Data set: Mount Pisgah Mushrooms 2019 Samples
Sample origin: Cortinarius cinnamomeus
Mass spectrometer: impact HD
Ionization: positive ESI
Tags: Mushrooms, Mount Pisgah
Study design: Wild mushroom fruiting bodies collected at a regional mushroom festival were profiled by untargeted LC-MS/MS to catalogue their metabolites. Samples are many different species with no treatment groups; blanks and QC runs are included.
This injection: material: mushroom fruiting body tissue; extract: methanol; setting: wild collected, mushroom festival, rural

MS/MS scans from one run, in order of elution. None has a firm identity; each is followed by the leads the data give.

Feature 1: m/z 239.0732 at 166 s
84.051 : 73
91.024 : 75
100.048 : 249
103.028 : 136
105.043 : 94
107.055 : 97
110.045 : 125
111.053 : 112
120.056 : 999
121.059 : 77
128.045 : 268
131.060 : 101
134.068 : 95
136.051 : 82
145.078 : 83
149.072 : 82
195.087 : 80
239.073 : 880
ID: Not annotated.

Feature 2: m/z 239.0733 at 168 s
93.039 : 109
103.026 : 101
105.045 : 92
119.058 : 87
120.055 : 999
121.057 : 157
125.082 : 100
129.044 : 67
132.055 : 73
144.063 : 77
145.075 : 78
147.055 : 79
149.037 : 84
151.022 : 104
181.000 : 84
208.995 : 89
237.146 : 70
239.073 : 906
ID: By mass alone: 125.082 C5H9N4+.

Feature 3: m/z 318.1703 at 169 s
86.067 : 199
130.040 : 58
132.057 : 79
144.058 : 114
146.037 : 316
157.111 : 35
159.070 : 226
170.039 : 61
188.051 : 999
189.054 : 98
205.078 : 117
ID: Ion formula probably C18H24NO4+. A better scan would help confirm this. Some main peaks are unassigned, so the spectrum may be mixed.

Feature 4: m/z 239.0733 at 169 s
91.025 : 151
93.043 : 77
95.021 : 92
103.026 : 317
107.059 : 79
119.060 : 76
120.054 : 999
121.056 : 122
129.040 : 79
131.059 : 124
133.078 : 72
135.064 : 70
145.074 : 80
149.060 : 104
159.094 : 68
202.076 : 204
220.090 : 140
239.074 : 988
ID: No annotation.

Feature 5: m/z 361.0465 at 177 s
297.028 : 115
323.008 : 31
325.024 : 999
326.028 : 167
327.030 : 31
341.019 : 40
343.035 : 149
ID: Losses from the precursor: H2O to 343.035, 2 H2O to 325.024. Ranked ion formulas (unconfirmed): C17H11F2N2O3S+ (82% of fragment height). The first would be C17H10F2N2O3S as [M+H]+. If C17H11F2N2O3S+: main product ions: 343.035 C17H9F2N2O2S+, 325.024 C17H7F2N2OS+, 297.028 C16H7F2N2S+.

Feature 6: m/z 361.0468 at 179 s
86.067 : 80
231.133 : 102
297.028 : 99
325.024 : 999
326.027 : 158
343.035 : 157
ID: Losses from the precursor: H2O to 343.035, 2 H2O to 325.024.

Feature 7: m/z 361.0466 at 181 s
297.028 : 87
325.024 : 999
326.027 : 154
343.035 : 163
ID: Losses from the precursor: H2O to 343.035, 2 H2O to 325.024.

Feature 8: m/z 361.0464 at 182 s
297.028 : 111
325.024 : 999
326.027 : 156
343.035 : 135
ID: Losses from the precursor: H2O to 343.035, 2 H2O to 325.024.

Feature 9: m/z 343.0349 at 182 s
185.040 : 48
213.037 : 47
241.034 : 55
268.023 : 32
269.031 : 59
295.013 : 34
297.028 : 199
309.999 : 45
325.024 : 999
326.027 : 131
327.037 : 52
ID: Losses from the precursor: H2O to 325.024, CH2O2 to 297.028.

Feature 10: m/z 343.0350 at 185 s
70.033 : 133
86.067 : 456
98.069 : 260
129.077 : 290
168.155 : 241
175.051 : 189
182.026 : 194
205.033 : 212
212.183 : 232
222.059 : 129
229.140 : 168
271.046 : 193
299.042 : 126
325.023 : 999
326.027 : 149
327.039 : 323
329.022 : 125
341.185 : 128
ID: Losses from the precursor: H2O to 325.023.

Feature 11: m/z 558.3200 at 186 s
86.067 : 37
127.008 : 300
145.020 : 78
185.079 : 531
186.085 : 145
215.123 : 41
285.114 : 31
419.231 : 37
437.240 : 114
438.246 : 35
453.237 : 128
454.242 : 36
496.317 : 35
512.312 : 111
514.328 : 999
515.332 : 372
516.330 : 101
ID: Losses from the precursor: CO2 to 514.328, CH2O2 to 512.312.

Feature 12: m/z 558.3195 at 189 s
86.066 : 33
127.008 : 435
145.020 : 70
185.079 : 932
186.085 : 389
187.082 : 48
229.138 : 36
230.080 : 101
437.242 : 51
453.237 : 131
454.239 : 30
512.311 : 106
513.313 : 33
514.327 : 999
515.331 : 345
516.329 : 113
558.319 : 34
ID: Losses from the precursor: CO2 to 514.327, CH2O2 to 512.311.

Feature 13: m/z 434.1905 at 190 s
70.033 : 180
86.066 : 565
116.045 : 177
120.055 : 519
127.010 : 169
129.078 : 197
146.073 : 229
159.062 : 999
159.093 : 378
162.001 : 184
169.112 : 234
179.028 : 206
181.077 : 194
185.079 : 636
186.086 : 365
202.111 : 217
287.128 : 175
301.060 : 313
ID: By mass alone: 120.055 C6H6N3+.

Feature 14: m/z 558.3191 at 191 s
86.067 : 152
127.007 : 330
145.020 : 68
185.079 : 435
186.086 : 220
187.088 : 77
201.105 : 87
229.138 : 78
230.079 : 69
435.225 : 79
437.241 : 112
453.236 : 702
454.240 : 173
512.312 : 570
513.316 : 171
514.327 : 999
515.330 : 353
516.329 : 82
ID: Losses from the precursor: CO2 to 514.327, CH2O2 to 512.312.

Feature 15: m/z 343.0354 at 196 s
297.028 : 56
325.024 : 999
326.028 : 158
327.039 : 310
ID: Losses from the precursor: H2O to 325.024. Ranked ion formulas (unconfirmed): C11H11N4O7S+ (77% of fragment height); C14H16ClN2O2S2+ (74% of fragment height).

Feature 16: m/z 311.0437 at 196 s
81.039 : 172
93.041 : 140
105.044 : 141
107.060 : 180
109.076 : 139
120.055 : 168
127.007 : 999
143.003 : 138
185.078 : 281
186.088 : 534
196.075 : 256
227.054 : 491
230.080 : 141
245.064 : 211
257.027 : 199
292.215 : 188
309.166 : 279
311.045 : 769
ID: By mass alone: 109.076 C6H9N2+, 107.060 C6H7N2+.

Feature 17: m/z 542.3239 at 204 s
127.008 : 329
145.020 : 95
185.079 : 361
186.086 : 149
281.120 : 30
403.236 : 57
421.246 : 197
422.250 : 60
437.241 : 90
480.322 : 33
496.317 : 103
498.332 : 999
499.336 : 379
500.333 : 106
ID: Losses from the precursor: CO2 to 498.332, CH2O2 to 496.317.

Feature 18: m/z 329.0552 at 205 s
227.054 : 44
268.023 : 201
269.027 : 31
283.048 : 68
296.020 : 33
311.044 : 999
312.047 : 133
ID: Losses from the precursor: H2O to 311.044. Ranked ion formulas (unconfirmed): C17H11F2N2OS+ (74% of fragment height); C12H14N2O7P+ (70% of fragment height). The first would be C17H10F2N2OS as [M+H]+. If C17H11F2N2OS+: peaks explained: 311.044 C17H9F2N2S+, 268.023 C15H7FNOS+.

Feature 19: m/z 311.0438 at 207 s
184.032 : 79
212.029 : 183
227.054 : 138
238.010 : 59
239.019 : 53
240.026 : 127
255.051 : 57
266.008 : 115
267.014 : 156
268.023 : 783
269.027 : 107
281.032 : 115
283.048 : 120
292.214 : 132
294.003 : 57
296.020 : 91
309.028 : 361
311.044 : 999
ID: Losses from the precursor: CO to 283.048, CH2O to 281.032. Ranked ion formulas (unconfirmed): C12H12N2O6P+ (54% of fragment height). The first would be C12H11N2O6P as [M+H]+. If C12H12N2O6P+: assigned ions: 283.048 C11H12N2O5P+, 281.032 C11H10N2O5P+.

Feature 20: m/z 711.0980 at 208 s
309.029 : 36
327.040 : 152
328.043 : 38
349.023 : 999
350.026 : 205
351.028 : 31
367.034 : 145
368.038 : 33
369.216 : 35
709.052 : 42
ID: Ion formula probably C34H24NaO16+.

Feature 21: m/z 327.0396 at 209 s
228.026 : 30
253.035 : 48
266.008 : 116
271.047 : 123
281.032 : 155 C13H5F4N2O+ (CH2O2 lost)
284.020 : 45
294.004 : 65
299.043 : 67 C13H7F4N2O2+ (CO lost)
309.028 : 999 C14H5F4N2O2+ (H2O lost)
310.031 : 139
311.043 : 119
327.039 : 76 precursor
ID: Ion formula probably C14H7F4N2O3+.

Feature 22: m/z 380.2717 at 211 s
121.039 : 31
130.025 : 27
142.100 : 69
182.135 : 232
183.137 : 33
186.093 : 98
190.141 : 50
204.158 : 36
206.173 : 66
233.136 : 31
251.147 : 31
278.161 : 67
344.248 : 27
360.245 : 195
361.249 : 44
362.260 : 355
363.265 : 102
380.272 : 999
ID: Losses from the precursor: H2O to 362.260.

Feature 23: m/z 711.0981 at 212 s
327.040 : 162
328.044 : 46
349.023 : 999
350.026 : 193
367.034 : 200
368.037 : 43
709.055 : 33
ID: Ion formula probably C34H24NaO16+.

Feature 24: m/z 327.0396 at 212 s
238.011 : 35
253.035 : 43
266.007 : 124
271.047 : 60
281.031 : 163
294.004 : 70
309.028 : 999 C14H5F4N2O2+ (H2O lost)
310.031 : 134
311.038 : 35
327.039 : 48 precursor
ID: Ion formula probably C14H7F4N2O3+.

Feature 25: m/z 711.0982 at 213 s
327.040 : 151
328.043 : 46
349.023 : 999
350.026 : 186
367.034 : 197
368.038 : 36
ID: Ion formula probably C34H24NaO16+.
